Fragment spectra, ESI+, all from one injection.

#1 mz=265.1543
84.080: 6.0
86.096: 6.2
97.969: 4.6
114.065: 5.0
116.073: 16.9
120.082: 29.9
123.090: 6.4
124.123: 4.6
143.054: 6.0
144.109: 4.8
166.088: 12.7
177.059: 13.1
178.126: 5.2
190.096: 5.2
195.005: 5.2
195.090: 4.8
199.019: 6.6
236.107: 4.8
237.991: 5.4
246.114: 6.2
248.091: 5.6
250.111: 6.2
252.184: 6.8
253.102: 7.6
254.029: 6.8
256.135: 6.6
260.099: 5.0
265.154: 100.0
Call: The ion is C14H21N2O3+. This scan alone may not settle the call. It comes off at 132 s.

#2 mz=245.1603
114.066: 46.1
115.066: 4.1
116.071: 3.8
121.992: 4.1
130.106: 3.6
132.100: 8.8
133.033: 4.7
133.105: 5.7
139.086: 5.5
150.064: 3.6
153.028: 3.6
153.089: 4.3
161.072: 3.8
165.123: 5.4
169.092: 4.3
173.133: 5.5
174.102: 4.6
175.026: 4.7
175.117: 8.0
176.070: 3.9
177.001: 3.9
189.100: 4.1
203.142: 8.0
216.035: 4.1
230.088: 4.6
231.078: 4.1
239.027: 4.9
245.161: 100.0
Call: Best ion formula, uncertain: C10H21N4O3+. This scan alone may not settle the call. It comes off at 112 s.
Peak assignments: 245.161 = precursor | 174.102 = C10H12N3+ | 165.123 = C6H17N2O3+ | 139.086 = C7H11N2O+ | 114.066 = C4H8N3O+

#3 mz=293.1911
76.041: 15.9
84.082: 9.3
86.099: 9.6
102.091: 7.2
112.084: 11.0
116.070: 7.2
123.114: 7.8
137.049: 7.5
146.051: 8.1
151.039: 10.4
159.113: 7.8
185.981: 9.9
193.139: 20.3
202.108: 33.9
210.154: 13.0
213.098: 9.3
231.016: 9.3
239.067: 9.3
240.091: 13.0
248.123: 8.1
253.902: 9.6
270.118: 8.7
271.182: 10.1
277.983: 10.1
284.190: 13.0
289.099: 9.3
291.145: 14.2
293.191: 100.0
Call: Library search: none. No confident formula. Low-mass fragments fit 159.113 C7H15N2O2+. It comes off at 134 s.

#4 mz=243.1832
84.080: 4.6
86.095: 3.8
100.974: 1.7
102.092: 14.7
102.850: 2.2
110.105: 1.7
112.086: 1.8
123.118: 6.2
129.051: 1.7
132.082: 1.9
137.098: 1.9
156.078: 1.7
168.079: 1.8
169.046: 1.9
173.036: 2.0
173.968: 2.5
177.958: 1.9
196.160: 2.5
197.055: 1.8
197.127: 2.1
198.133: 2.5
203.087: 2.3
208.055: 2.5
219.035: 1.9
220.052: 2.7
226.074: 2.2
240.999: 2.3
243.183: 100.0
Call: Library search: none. No confident formula. Low-mass fragments fit 102.092 C5H12NO+, 84.080 C5H10N+. Commonly read as 84.080 (lysine or pipecolate immonium), though other structures fit. It comes off at 119 s.

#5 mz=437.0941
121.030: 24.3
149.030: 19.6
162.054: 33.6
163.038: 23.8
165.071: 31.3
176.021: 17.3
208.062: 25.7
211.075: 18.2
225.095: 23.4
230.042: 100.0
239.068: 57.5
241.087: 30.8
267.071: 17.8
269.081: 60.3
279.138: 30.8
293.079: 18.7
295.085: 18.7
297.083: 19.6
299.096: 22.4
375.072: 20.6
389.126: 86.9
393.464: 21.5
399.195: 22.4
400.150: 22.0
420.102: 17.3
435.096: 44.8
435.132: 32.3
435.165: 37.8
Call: Best ion formula, uncertain: C20H18N2NaO8+. This ion alone may not settle the call. It comes off at 128 s.

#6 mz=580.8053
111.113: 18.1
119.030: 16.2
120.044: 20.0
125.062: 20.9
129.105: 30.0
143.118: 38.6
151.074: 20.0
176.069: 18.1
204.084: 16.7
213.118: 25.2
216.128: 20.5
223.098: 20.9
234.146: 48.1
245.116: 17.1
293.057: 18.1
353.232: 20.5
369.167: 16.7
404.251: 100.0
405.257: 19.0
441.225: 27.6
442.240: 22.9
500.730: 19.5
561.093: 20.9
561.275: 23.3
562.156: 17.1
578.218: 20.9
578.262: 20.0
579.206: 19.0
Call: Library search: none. No confident formula. Low-mass fragments fit 143.118 C7H15N2O+. It comes off at 118 s.

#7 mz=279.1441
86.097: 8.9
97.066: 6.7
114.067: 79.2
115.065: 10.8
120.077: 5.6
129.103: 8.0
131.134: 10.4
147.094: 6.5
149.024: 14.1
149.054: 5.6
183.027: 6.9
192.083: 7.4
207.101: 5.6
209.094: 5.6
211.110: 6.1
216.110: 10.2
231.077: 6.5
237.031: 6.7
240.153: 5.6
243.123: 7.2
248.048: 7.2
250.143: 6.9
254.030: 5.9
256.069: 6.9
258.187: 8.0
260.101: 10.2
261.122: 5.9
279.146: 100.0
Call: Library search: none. No confident formula. Low-mass fragments fit 129.103 C6H13N2O+, 86.097 C5H12N+. It comes off at 125 s.

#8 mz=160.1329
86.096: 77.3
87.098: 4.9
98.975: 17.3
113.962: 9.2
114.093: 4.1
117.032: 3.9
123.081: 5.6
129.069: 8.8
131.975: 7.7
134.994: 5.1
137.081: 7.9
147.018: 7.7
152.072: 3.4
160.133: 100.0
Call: The ion is C8H18NO2+. This scan alone may not settle the call. It comes off at 135 s.
Peak assignments: 160.133 = precursor | 86.096 = C5H12N+

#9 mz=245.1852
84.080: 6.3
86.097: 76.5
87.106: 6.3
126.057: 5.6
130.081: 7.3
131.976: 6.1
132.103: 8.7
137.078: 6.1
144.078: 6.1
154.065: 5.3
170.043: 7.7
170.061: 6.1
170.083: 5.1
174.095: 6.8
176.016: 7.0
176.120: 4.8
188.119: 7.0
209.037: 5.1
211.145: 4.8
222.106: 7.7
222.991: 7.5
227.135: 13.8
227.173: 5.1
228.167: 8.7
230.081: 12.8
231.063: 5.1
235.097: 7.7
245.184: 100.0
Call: Ion C12H25N2O3+, likely [M+H]+ of C12H24N2O3; structure open. Likely class: Carboxylic acids and derivatives. It comes off at 123 s.
Peak assignments: 245.184 = precursor | 86.097 = C5H12N+ | 84.080 = C5H10N+
Ranked candidates for C12H24N2O3 [M+H]+: Leucylleucine, CC(C)CC(N)C(=O)NC(CC(C)C)C(=O)O 26% | H-Leu-Ile-OH, CCC(C)C(NC(=O)C(N)CC(C)C)C(=O)O 4% | other 70%

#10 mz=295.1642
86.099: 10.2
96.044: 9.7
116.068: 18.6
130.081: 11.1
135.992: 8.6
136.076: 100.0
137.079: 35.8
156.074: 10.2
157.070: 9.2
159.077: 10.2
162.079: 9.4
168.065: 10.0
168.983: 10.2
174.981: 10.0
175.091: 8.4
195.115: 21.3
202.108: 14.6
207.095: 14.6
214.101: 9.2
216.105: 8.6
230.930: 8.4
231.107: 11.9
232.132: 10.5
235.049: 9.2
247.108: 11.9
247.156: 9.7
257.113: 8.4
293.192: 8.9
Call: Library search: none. No confident formula. Low-mass fragments fit 168.065 C8H10NO3+, 159.077 C6H11N2O3+, 136.076 C8H10NO+. Commonly read as 136.076 (tyrosine immonium), though other structures fit. It comes off at 129 s.

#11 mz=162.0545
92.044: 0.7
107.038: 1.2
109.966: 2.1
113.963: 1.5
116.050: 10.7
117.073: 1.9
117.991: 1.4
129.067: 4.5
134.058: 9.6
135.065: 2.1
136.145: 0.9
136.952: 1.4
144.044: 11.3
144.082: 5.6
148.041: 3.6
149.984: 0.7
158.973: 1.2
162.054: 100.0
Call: The ion is C9H8NO2+. Possibly formed in the source. It comes off at 122 s.

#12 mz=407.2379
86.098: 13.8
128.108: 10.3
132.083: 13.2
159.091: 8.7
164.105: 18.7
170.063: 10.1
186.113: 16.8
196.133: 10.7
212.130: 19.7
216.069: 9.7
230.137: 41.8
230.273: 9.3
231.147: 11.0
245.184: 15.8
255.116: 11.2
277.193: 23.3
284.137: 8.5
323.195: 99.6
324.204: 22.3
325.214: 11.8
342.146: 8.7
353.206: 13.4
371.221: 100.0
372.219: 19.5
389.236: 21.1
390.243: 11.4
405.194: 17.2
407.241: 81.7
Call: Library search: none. No confident formula. Neutral losses: 3 H2O to 353.206, C6H10O5 to 245.184. It comes off at 131 s.

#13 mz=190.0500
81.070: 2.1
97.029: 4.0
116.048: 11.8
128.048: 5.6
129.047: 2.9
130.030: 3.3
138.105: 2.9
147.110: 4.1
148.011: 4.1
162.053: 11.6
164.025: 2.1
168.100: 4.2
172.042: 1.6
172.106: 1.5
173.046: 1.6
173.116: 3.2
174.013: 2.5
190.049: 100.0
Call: Ion C10H8NO3+, likely [M+H]+ of C10H7NO3; structure open. It comes off at 116 s.

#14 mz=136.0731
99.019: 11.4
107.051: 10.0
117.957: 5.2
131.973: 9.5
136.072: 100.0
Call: Best ion formula, uncertain: C6H11NNaO+. It comes off at 115 s.

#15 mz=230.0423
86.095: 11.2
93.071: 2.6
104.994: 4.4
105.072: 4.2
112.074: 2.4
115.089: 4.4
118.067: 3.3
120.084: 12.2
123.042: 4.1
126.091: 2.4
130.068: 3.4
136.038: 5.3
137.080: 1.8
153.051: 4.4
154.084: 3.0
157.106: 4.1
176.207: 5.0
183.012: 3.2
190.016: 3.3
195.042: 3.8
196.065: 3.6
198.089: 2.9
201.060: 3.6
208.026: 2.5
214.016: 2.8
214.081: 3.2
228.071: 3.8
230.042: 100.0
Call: Best ion formula, uncertain: C10H9NNaO4+. This ion alone may not settle the call. It comes off at 124 s.

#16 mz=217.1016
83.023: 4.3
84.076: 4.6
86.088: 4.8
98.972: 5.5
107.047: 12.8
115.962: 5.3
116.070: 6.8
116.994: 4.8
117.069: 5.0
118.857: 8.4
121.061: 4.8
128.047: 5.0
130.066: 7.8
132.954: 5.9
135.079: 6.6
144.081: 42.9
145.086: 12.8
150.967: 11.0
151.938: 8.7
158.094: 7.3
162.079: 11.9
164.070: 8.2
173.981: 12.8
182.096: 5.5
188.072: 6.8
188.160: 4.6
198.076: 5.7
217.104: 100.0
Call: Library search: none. No confident formula. It comes off at 121 s.

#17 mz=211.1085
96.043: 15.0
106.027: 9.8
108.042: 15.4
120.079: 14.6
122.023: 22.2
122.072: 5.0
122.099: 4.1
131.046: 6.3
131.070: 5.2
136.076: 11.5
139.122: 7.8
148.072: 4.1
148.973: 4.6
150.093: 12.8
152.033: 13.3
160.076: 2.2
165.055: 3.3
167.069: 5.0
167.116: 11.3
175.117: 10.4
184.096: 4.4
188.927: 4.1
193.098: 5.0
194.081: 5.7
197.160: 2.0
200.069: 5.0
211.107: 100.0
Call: Best ion formula, uncertain: C10H15N2O3+. This scan alone may not settle the call. It comes off at 117 s.

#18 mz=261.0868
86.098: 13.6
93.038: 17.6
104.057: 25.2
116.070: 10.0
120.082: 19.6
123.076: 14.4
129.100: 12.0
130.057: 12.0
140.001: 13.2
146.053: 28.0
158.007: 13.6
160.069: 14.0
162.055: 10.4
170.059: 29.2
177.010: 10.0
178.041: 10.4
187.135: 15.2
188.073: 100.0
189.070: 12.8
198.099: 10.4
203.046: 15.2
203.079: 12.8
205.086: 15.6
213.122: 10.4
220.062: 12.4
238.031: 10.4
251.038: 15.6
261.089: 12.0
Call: Best ion formula, uncertain: C13H13N2O4+. This scan alone may not settle the call. Some main peaks are unassigned, so the spectrum may be mixed. It comes off at 123 s.

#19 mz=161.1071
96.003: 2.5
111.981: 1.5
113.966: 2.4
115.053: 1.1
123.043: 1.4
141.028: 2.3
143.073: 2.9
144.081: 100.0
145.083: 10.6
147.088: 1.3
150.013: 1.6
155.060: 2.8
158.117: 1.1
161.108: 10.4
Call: [M+H]+ of C10H12N2; a weak lead is Tryptamine, NCCc1c[nH]c2ccccc12 or something close to it. Likely class: Indoles and derivatives. This scan alone may not settle the call. It comes off at 118 s.
Peak assignments: 161.108 = precursor | 144.081 = C10H10N+
Ranked candidates for C10H12N2 [M+H]+: Tryptamine, NCCc1c[nH]c2ccccc12 43% | other 57%

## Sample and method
Organism or sample type: Mus musculus
Instrument: maXis
Project: CalTech murine model autism study
MassIVE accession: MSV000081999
